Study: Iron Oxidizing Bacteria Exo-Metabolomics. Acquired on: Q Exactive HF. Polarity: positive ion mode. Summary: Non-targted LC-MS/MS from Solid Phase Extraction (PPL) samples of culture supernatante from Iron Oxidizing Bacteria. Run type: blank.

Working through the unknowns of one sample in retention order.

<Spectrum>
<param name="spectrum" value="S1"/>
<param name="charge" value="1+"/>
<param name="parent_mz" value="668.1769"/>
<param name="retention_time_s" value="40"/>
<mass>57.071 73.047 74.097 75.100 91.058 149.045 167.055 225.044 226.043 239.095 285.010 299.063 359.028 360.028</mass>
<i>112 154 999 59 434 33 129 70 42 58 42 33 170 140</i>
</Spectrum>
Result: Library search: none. No confident formula. Small ions: 74.097 C4H12N+, 57.071 C4H9+.

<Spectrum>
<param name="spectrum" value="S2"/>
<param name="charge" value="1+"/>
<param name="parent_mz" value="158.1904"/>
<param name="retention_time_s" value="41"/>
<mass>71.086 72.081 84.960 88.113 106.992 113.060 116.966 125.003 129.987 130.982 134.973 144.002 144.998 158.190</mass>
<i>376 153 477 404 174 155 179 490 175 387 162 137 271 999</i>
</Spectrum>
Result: Tentative composition C10H24N+.

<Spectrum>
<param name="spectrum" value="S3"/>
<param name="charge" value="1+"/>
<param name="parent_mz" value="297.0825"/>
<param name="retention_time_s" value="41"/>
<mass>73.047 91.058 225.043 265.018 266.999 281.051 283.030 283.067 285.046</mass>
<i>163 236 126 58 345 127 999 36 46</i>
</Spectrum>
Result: Reads as iron adduct ion (FeC10H25O4S+). Estimated probability 0.68.
